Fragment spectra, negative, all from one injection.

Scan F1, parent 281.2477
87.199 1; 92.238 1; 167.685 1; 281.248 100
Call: Best ion formula, uncertain: C18H33O2-. A better scan would help confirm this. RT = 412 s CE 30.

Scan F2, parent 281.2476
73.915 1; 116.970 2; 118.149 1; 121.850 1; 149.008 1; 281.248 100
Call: Ion formula C18H33O2-; adduct and structure open. A better scan would help confirm this. RT = 383 s CE 30.

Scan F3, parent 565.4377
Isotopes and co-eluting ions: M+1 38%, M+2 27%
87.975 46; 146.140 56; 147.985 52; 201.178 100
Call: Best ion formula, uncertain: C35H62ClO3-. This ion alone may not settle the call. Some main peaks are unassigned, so the spectrum may be mixed. RT = 409 s CE 30.

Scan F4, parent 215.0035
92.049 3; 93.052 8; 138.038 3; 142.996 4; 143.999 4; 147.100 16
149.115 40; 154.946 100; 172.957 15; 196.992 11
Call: Formula: undetermined. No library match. The spectrum may be mixed. RT = 358 s CE 30.

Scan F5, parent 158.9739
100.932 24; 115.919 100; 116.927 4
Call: Reads as inorganic or metal-containing ion. RT = 409 s CE 30.

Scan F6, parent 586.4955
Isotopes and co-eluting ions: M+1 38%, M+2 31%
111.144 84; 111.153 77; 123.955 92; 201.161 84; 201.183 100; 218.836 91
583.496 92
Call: Best ion formula, uncertain: C35H69ClNO3-. This ion alone may not settle the call. Some main peaks are unassigned, so the spectrum may be mixed. RT = 363 s CE 30.

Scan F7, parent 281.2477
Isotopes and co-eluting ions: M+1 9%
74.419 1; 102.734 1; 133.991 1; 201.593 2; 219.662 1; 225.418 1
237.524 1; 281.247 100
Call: Best ion formula, uncertain: C18H33O2-. A better scan would help confirm this. RT = 353 s CE 30.

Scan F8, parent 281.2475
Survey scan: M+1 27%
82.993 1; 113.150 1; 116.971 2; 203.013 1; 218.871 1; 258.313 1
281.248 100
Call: Best ion formula, uncertain: C18H33O2-. A better scan would help confirm this. RT = 361 s CE 30.

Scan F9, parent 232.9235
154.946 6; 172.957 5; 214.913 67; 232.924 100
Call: Reads as inorganic or metal-containing ion. RT = 401 s CE 30.

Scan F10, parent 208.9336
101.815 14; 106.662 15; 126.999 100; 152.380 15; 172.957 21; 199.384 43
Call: Best ion formula, uncertain: C7H4Cl3O-. A better scan would help confirm this. Some main peaks are unassigned, so the spectrum may be mixed. RT = 402 s CE 30.

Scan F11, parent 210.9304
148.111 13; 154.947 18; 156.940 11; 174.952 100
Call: Reads as inorganic or metal-containing ion. RT = 359 s CE 30.

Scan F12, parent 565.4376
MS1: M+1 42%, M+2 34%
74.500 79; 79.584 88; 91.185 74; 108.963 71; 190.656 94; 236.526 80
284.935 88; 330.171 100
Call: Best ion formula, uncertain: C35H62ClO3-. This ion alone may not settle the call. Some main peaks are unassigned, so the spectrum may be mixed. RT = 414 s CE 30.

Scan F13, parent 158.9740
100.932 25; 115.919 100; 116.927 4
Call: Reads as inorganic or metal-containing ion. RT = 381 s CE 30.

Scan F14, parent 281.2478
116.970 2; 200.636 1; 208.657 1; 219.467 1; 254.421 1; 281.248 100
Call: Best ion formula, uncertain: C18H33O2-. A better scan would help confirm this. RT = 348 s CE 30.

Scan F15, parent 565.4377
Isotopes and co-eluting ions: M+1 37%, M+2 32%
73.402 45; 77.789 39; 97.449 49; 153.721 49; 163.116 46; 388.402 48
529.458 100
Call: Best ion formula, uncertain: C35H62ClO3-. This ion alone may not settle the call. Some main peaks are unassigned, so the spectrum may be mixed. RT = 411 s CE 30.

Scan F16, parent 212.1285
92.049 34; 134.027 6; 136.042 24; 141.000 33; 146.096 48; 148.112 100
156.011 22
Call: Neutral losses: CH2O2 + H2O to 148.112. Formula candidates: C11H18NO3- 0.19. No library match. The spectrum may be mixed. RT = 400 s CE 30.

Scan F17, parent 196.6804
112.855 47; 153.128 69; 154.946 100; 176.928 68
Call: Reads as inorganic or metal-containing ion. RT = 386 s CE 30.

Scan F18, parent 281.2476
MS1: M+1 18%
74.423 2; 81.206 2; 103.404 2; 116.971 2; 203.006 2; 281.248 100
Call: Ion formula C18H33O2-; adduct and structure open. A better scan would help confirm this. RT = 393 s CE 30.

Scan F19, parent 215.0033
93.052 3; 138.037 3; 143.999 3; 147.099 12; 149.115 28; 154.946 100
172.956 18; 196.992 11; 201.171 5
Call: Formula: undetermined. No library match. The spectrum may be mixed. RT = 379 s CE 30.

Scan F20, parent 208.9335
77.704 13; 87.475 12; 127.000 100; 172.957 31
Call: Reads as inorganic or metal-containing ion. A better scan would help confirm this. RT = 351 s CE 30.

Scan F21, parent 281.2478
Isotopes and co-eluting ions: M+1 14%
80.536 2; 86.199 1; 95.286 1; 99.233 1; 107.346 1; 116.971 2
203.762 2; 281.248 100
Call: Ion formula C18H33O2-; adduct and structure open. A better scan would help confirm this. RT = 381 s CE 30.

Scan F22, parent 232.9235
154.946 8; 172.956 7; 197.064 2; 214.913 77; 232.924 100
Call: Reads as inorganic or metal-containing ion. RT = 377 s CE 30.

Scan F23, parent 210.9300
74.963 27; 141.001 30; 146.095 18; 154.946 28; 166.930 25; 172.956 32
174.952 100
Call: Reads as inorganic or metal-containing ion. A better scan would help confirm this. RT = 392 s CE 30.

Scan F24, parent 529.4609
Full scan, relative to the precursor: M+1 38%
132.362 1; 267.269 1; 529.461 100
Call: [M-H]- of C35H62O3; a weak lead is Irganox 1076, CCCCCCCCCCCCCCCCCCOC(=O)CCc1cc(C(C)(C)C)c(O)c(C(C)(C)C)c1 or something close to it. Likely class: Fatty Acyls. A better scan would help confirm this. RT = 413 s CE 30.
Ranked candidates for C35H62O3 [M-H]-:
Irganox 1076, CCCCCCCCCCCCCCCCCCOC(=O)CCc1cc(C(C)(C)C)c(O)c(C(C)(C)C)c1 0.27
octadecyl 3-(2,3-ditert-butyl-4-hydroxyphenyl)propanoate, CCCCCCCCCCCCCCCCCCOC(=O)CCc1ccc(O)c(C(C)(C)C)c1C(C)(C)C 0.06
octadecyl 3-(2,6-ditert-butyl-4-hydroxyphenyl)propanoate, CCCCCCCCCCCCCCCCCCOC(=O)CCc1c(C(C)(C)C)cc(O)cc1C(C)(C)C 0.05
CCCCCCCCCCCC(CCCCCC)OC(=O)CCc1cc(C(C)(C)C)c(O)c(C(C)(C)C)c1 0.03
octadecyl 3-(2,5-ditert-butyl-4-hydroxyphenyl)propanoate, CCCCCCCCCCCCCCCCCCOC(=O)CCc1cc(C(C)(C)C)c(O)cc1C(C)(C)C 0.03
none of these 0.56
Assigned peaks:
529.461 precursor
267.269 C18H35O-

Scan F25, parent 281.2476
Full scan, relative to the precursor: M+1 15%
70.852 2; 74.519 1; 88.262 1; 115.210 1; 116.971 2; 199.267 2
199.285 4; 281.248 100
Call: Best ion formula, uncertain: C18H33O2-. A better scan would help confirm this. RT = 388 s CE 30.

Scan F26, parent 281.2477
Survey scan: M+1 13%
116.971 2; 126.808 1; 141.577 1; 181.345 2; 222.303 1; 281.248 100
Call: Best ion formula, uncertain: C18H33O2-. A better scan would help confirm this. RT = 402 s CE 30.

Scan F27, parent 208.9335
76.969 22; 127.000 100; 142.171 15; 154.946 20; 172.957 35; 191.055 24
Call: Reads as inorganic or metal-containing ion. A better scan would help confirm this. RT = 378 s CE 30.

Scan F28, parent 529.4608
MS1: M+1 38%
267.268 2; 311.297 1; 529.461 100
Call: Best ion formula, uncertain: C35H61O3-. A better scan would help confirm this. RT = 410 s CE 30.

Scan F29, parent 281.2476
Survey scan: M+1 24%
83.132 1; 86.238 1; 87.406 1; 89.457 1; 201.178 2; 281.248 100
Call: Best ion formula, uncertain: C18H33O2-. A better scan would help confirm this. RT = 356 s CE 30.

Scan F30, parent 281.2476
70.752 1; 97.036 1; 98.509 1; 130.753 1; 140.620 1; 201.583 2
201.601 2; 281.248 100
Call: Best ion formula, uncertain: C18H33O2-. A better scan would help confirm this. RT = 364 s CE 30.

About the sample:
Sample origin: Homo sapiens
Instrument: Thermo Q Exactive Plus Orbitrap
Time: time point 19
Method: CSH, negative mode
Material: jejunum lumen supernatant
This injection: factor: Time point 19
Project: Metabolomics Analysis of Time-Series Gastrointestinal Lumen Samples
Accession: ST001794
